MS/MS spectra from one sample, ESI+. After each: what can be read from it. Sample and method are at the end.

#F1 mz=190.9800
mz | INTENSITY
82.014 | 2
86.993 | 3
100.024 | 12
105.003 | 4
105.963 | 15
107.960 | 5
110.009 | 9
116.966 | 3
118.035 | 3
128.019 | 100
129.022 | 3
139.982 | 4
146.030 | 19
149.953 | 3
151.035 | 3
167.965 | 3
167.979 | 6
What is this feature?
Likely inorganic or metal-containing ion. A better scan would help confirm this. Estimated probability 0.75. Eluted at 12 s.

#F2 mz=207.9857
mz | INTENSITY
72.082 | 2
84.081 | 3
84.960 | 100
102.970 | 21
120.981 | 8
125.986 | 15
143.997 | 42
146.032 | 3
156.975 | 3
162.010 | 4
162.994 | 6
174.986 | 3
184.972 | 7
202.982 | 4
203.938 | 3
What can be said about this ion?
Likely inorganic or metal-containing ion. Estimated probability 0.80. Eluted at 13 s.

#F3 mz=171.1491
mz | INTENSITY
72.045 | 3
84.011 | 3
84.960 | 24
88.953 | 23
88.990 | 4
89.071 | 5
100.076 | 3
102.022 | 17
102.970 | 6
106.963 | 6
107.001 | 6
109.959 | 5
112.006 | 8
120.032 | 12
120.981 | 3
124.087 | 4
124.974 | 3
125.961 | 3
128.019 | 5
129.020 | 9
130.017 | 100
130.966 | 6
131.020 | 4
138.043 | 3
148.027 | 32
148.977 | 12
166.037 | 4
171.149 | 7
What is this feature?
Ion formula C9H19N2O+; adduct and structure open. A better scan would help confirm this. Much of the strong signal is not assigned to this ion. Eluted at 13 s.

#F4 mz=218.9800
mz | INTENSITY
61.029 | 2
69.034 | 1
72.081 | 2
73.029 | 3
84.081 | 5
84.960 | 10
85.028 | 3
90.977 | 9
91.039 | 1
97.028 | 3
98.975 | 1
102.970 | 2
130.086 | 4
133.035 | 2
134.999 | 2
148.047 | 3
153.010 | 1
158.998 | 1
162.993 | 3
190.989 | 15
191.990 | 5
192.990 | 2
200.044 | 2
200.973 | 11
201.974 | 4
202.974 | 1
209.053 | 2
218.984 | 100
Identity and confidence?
Likely iron adduct ion: FeC9H9NS+. A better scan would help confirm this. Estimated probability 0.89. Eluted at 13 s.

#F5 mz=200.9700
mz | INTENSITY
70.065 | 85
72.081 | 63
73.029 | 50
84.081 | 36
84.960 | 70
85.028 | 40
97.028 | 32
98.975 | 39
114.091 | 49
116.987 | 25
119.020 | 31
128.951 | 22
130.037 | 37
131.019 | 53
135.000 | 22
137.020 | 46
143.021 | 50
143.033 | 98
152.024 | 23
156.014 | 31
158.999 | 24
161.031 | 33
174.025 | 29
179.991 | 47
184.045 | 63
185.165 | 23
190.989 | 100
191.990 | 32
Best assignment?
No formula scored well. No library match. Eluted at 13 s.

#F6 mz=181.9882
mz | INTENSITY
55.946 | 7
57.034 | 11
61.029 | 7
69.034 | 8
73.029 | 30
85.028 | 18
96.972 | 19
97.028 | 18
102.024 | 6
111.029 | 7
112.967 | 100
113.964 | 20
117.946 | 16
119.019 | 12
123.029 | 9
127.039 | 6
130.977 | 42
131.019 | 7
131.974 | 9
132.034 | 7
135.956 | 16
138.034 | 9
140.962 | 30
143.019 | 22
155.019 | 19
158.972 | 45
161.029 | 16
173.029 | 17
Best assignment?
Likely inorganic or metal-containing ion. A better scan would help confirm this. Estimated probability 0.78. Eluted at 14 s.

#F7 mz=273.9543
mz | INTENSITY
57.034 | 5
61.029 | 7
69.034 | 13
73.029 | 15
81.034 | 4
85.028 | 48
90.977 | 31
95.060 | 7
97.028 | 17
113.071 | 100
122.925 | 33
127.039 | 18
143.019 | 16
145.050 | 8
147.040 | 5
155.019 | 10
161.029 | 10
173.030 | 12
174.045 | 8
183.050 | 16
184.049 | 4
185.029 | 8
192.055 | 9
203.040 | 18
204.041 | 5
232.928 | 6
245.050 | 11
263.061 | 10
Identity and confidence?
Likely inorganic or metal-containing ion. A better scan would help confirm this. Estimated probability 0.77. Eluted at 14 s.

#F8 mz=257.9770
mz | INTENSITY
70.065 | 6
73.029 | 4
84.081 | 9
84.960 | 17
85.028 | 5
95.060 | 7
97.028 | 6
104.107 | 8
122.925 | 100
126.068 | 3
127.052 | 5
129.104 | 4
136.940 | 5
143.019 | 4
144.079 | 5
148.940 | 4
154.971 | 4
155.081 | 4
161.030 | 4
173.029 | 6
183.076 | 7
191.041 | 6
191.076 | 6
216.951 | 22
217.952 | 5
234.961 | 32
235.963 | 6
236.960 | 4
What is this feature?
Likely inorganic or metal-containing ion. A better scan would help confirm this. Estimated probability 0.76. Eluted at 14 s.

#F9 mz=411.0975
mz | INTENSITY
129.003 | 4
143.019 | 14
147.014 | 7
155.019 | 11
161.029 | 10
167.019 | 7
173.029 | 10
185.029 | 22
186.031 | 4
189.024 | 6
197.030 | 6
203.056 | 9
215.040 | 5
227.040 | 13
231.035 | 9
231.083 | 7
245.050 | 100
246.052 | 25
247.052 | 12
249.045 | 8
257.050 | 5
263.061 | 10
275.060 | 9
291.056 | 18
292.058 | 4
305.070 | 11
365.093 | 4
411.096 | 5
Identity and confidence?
Ranked ion formulas (unconfirmed): C16H19N4O7S+ (100% of fragment height). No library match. Eluted at 15 s.

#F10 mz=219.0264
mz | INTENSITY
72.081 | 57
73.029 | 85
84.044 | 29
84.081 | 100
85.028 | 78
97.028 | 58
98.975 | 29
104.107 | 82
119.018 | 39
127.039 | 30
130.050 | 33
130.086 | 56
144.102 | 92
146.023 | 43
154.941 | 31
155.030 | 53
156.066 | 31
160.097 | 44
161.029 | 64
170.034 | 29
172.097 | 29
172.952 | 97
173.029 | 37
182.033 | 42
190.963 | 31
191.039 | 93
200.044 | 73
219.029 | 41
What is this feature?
By mass alone: 130.050 C5H8NO3+, 85.028 C4H5O2+, 84.044 C4H6NO+, 73.029 C3H5O2+. No formula scored well. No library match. Eluted at 16 s.

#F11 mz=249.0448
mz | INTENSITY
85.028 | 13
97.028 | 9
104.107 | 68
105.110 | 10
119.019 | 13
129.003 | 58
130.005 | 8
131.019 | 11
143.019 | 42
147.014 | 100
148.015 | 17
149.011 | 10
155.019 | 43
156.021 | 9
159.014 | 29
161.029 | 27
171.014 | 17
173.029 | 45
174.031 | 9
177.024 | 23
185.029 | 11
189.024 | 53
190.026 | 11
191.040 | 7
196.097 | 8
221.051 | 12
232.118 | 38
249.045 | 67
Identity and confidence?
Precursor loses CO to 221.051, C2H4O2 to 189.024, CH2O2 + H2O to 185.029. By mass alone: 85.028 C4H5O2+. No formula scored well. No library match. Eluted at 16 s.

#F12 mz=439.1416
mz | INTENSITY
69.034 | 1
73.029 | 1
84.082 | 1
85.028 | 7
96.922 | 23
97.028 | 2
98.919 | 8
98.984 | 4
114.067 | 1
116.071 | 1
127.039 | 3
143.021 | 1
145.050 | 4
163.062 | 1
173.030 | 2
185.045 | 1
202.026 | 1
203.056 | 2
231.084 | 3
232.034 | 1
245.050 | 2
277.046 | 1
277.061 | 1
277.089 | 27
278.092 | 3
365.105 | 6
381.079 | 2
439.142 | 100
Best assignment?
Ion formula probably C15H28NaO13+. Estimated probability 0.59. Eluted at 16 s.
Fragment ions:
85.028 C4H5O2+
97.028 C5H5O2+
127.039 C6H7O3+
145.050 C6H9O4+
173.030 C3H9O8+
203.056 C8H11O6+
231.084 C8H16NaO6+
245.050 C6H13O10+
277.089 C9H18NaO8+
439.142 C15H28NaO13+ (precursor)

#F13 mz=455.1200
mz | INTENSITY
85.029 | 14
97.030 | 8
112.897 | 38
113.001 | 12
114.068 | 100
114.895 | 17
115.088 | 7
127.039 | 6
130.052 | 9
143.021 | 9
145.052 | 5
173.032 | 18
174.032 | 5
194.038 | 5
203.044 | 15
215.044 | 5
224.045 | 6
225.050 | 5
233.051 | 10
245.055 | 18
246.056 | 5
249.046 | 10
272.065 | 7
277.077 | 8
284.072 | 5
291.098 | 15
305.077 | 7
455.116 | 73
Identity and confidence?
By mass alone: 97.030 C5H5O2+, 85.029 C4H5O2+. No formula scored well. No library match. Eluted at 17 s.

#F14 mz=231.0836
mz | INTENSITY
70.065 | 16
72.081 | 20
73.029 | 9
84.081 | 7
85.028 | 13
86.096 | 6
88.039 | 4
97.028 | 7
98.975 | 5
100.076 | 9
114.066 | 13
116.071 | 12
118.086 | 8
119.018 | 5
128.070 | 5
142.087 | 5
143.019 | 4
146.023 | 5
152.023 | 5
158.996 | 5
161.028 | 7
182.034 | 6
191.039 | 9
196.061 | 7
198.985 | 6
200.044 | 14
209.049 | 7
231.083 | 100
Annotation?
By mass alone: 88.039 C3H6NO2+, 84.081 C5H10N+, 73.029 C3H5O2+, 72.081 C4H10N+, 70.065 C4H8N+. No formula scored well. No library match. Eluted at 17 s.

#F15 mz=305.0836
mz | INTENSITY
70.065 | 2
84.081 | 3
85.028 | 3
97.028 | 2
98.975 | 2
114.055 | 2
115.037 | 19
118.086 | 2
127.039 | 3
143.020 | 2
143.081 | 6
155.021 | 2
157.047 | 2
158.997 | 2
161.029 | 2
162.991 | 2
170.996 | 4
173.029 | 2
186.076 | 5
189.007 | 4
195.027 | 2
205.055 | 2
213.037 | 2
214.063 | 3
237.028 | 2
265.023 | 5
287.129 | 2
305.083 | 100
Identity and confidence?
By mass alone: 118.086 C5H12NO2+, 114.055 C5H8NO2+, 85.028 C4H5O2+, 84.081 C5H10N+, 70.065 C4H8N+. Ranked ion formulas (unconfirmed): C10H18N4O3PS+ (94% of fragment height). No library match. Eluted at 17 s.

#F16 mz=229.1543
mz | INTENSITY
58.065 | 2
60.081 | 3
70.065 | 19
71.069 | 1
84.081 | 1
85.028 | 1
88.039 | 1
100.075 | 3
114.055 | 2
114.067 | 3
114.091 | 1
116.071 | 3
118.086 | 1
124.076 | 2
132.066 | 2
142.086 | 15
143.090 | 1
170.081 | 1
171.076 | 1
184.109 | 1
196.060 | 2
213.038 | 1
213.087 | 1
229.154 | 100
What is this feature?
Tentatively Tmap, CC(C(=O)N1CCCC1C(=O)[O-])[N+](C)(C)C (C11H21N2O3, [M]+). Likely class: Carboxylic acids and derivatives. Estimated probability 0.69. Eluted at 17 s.
Chance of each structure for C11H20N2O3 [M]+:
0.69 Tmap, CC(C(=O)N1CCCC1C(=O)[O-])[N+](C)(C)C
0.31 something else
Fragment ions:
58.065 C3H8N+
60.081 C3H10N+
70.065 C4H8N+
100.075 C5H10NO+
114.055 C5H8NO2+
116.071 C5H10NO2+
118.086 C5H12NO2+
124.076 C7H10NO+
132.066 C5H10NO3+ loss of C6H11N
142.086 C7H12NO2+ loss of C4H9NO
170.081 C8H12NO3+ loss of C3H9N
171.076 C7H11N2O3+ loss of C4H10
229.154 C11H21N2O3+ (precursor)

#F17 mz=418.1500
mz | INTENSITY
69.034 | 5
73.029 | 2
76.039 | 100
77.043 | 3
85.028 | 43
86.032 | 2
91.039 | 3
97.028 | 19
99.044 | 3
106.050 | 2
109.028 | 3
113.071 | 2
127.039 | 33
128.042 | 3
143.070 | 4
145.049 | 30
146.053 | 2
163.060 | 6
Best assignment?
By mass alone: 85.028 C4H5O2+, 76.039 C2H6NO2+. Ranked ion formulas (unconfirmed): C21H24NO8+ (87% of fragment height). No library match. Eluted at 18 s.

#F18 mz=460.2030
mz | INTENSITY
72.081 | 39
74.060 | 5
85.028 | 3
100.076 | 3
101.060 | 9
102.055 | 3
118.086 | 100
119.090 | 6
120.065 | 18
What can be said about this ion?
By mass alone: 120.065 C4H10NO3+, 118.086 C5H12NO2+, 72.081 C4H10N+. Ranked ion formulas (unconfirmed): C17H34NO13+ (91% of fragment height). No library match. Eluted at 18 s.

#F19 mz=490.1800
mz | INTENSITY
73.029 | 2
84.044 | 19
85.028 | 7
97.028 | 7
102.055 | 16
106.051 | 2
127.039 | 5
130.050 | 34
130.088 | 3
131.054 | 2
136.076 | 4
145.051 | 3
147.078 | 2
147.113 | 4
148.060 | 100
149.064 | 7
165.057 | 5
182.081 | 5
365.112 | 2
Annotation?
Likely magnesium adduct ion: MgC17H30N4O11+. Estimated probability 0.56. Eluted at 19 s.

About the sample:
Organism: Homo sapiens
Instrument: Q Exactive
Preparation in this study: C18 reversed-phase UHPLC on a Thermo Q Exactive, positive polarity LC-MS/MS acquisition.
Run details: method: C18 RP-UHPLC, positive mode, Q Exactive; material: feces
Project: ONR HumanStudy
